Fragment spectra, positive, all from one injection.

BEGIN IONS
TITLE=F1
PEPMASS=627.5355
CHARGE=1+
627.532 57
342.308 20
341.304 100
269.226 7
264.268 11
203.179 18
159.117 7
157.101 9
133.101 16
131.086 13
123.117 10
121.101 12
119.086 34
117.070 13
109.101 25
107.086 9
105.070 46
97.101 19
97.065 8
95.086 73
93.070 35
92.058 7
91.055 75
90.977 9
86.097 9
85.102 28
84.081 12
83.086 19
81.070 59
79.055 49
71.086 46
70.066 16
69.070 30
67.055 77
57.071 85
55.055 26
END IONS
Low-mass fragments fit 159.117 C12H15+, 157.101 C12H13+, 133.101 C10H13+, 131.086 C10H11+, 123.117 C9H15+, 121.101 C9H13+, 119.086 C9H11+, 117.070 C9H9+, 109.101 C8H13+, 107.086 C8H11+, 105.070 C8H9+, 97.101 C7H13+, 97.065 C6H9O+, 95.086 C7H11+, 93.070 C7H9+, 91.055 C7H7+, 86.097 C5H12N+, 85.102 C6H13+, 84.081 C5H10N+, 83.086 C6H11+, 81.070 C6H9+, 79.055 C6H7+, 71.086 C5H11+, 70.066 C4H8N+, 69.070 C5H9+, 67.055 C5H7+, 57.071 C4H9+, 55.055 C4H7+. Often a marker: 91.055 (benzyl or tropylium), 70.066 (proline immonium); isomers are possible. Formula: undetermined. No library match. Observed at 5.7 min.

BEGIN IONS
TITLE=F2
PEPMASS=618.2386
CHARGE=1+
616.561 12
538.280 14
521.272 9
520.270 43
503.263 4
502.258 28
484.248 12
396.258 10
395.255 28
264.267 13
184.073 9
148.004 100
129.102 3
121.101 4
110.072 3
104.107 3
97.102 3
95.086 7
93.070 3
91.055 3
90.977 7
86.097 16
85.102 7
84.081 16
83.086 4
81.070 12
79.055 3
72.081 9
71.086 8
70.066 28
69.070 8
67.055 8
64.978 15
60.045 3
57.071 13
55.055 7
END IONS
Tentatively 3-Sulfocholyltaurine, CC(CCC(=O)NCCS(=O)(=O)O)C1CCC2C3C(O)CC4CC(OS(=O)(=O)O)CCC4(C)C3CC(O)C12C or a related isomer (C26H45NO10S2, [M+Na]+). (p = 0.52). Observed at 5.8 min.
Ranked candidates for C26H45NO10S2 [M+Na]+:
- 18% 3-Sulfocholyltaurine, CC(CCC(=O)NCCS(=O)(=O)O)C1CCC2C3C(O)CC4CC(OS(=O)(=O)O)CCC4(C)C3CC(O)C12C
- 5% CC(CCC(=O)NCCS(=O)(=O)O)C1CCC2C3C(OS(=O)(=O)O)CC4CC(O)CCC4(C)C3CC(O)C12C
- 77% other
Assigned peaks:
- 55.055 C4H7+
- 57.071 C4H9+
- 67.055 C5H7+
- 69.070 C5H9+
- 70.066 C4H8N+
- 71.086 C5H11+
- 72.081 C4H10N+
- 81.070 C6H9+
- 83.086 C6H11+
- 84.081 C5H10N+
- 85.102 C6H13+
- 86.097 C5H12N+
- 95.086 C7H11+
- 184.073 C10H11NNaO+
- 264.267 C16H35NNa+
- 520.270 C26H43NNaO6S+
- 538.280 C26H45NNaO7S+

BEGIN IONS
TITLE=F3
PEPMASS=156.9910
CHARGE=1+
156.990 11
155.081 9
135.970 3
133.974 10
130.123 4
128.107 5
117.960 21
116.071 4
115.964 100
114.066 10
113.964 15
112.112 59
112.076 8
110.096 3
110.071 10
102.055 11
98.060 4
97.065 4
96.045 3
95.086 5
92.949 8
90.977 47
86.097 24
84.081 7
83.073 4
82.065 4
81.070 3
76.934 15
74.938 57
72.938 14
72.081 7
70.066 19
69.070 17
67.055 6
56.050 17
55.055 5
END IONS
Reads as inorganic or metal-containing ion. A better scan would help confirm this. (p = 0.78). Observed at 5.7 min.

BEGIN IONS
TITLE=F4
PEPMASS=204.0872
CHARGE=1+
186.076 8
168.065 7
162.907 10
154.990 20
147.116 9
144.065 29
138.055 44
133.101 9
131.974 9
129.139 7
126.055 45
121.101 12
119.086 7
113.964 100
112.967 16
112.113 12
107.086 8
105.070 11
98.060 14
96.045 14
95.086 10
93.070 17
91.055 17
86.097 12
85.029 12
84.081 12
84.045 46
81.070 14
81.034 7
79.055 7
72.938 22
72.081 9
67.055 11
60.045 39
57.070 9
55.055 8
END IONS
Tentative composition C8H14NO5+. (p = 0.71). Observed at 5.8 min.
Assigned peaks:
- 55.055 C4H7+
- 57.070 C4H9+
- 60.045 C2H6NO+
- 67.055 C5H7+
- 72.081 C4H10N+
- 79.055 C6H7+
- 81.034 C5H5O+
- 81.070 C6H9+
- 84.045 C4H6NO+
- 84.081 C5H10N+
- 85.029 C4H5O2+
- 86.097 C5H12N+
- 91.055 C7H7+
- 93.070 C7H9+
- 95.086 C7H11+
- 96.045 C5H6NO+
- 98.060 C5H8NO+
- 126.055 C6H8NO2+
- 138.055 C7H8NO2+
- 144.065 C6H10NO3+
- 168.065 C8H10NO3+
- 186.076 C8H12NO4+

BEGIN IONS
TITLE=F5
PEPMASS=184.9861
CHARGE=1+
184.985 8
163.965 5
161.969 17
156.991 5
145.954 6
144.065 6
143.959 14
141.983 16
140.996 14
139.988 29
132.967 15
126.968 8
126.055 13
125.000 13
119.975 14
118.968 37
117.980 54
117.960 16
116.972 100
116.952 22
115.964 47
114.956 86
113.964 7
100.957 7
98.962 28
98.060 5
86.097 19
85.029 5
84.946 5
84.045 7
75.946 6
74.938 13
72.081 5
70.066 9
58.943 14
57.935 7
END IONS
Reads as inorganic or metal-containing ion. (p = 0.80). Observed at 5.7 min.

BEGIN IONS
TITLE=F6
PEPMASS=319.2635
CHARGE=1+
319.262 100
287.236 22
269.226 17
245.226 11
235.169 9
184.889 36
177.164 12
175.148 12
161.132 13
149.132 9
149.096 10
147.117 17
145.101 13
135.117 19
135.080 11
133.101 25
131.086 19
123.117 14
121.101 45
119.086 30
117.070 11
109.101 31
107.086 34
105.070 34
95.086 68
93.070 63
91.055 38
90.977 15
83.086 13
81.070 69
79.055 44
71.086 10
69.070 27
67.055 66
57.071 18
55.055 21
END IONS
A weak lead: FA 20:3;O methyl ester, C21H36O3, [M+H-H2O]+. (p = 0.73). Observed at 5.8 min.
Assigned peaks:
- 55.055 C4H7+
- 57.071 C4H9+
- 67.055 C5H7+
- 69.070 C5H9+
- 71.086 C5H11+
- 79.055 C6H7+
- 81.070 C6H9+
- 83.086 C6H11+
- 91.055 C7H7+
- 93.070 C7H9+
- 95.086 C7H11+
- 105.070 C8H9+
- 107.086 C8H11+
- 109.101 C8H13+
- 117.070 C9H9+
- 119.086 C9H11+
- 121.101 C9H13+
- 123.117 C9H15+
- 131.086 C10H11+
- 133.101 C10H13+
- 135.080 C9H11O+
- 135.117 C10H15+
- 145.101 C11H13+
- 147.117 C11H15+
- 149.096 C10H13O+
- 149.132 C11H17+
- 161.132 C12H17+
- 175.148 C13H19+
- 177.164 C13H21+
- 235.169 C15H23O2+
- 245.226 C18H29+
- 269.226 C20H29+
- 287.236 C20H31O+
- 319.262 precursor

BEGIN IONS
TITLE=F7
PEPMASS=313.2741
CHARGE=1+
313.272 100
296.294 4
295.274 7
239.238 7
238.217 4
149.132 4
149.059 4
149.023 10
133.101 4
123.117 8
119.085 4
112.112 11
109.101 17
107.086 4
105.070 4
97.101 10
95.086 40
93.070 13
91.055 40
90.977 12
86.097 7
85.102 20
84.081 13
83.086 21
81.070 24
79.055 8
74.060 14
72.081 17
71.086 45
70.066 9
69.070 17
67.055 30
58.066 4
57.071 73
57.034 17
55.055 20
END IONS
Low-mass fragments fit 123.117 C9H15+, 112.112 C7H14N+, 109.101 C8H13+, 107.086 C8H11+, 105.070 C8H9+, 97.101 C7H13+, 95.086 C7H11+, 93.070 C7H9+, 91.055 C7H7+, 86.097 C5H12N+, 85.102 C6H13+, 84.081 C5H10N+, 83.086 C6H11+, 81.070 C6H9+, 79.055 C6H7+, 74.060 C3H8NO+, 72.081 C4H10N+, 71.086 C5H11+, 70.066 C4H8N+, 69.070 C5H9+, 67.055 C5H7+, 58.066 C3H8N+, 57.071 C4H9+, 57.034 C3H5O+, 55.055 C4H7+. Often a marker: 91.055 (benzyl or tropylium), 84.081 (lysine or pipecolate immonium); isomers are possible. Formula: undetermined. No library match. Observed at 5.8 min.

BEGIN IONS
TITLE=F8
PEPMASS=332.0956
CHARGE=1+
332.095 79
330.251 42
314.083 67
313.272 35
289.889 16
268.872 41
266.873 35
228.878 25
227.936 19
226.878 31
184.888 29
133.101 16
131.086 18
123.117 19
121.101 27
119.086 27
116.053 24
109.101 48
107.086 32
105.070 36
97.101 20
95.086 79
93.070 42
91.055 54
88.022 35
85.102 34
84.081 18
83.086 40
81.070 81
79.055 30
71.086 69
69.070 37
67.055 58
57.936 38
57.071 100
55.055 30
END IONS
Tentative composition C11H19NNaO9+. A better scan would help confirm this. (p = 0.89). Observed at 5.8 min.
Ranked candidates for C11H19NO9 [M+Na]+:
- 19% N-acetylneuraminate, CC(=O)NC1C(O)CC(O)(C(=O)O)OC1C(O)C(O)CO
- 9% Aceneuramic acid, CC(=O)NC(C(O)CC(=O)C(=O)O)C(O)C(O)C(O)CO
- 5% CC(=O)NC1C(O)CC(O)(C(=O)O)OC(C(O)CO)C1O
- 5% CC(=O)NC(O)(CC(=O)C(=O)O)CC(O)C(O)C(O)CO
- 62% other
Assigned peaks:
- 55.055 C4H7+
- 57.071 C4H9+
- 67.055 C5H7+
- 69.070 C5H9+
- 71.086 C5H11+
- 79.055 C6H7+
- 81.070 C6H9+
- 83.086 C6H11+
- 84.081 C5H10N+
- 85.102 C6H13+
- 91.055 C7H7+
- 93.070 C7H9+
- 95.086 C7H11+
- 97.101 C7H13+
- 105.070 C8H9+
- 107.086 C8H11+
- 109.101 C8H13+
- 119.086 C9H11+
- 121.101 C9H13+
- 123.117 C9H15+
- 131.086 C10H11+
- 133.101 C10H13+
- 332.095 precursor

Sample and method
Sample origin: Mus musculus
MS platform: Q Exactive Plus
Preparation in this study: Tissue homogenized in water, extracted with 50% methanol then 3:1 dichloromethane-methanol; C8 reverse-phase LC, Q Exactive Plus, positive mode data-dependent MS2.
Time: 10 days of treatment
Intestine segment position: B
Material: large intestine tissue
Treatment: carnitine
Health: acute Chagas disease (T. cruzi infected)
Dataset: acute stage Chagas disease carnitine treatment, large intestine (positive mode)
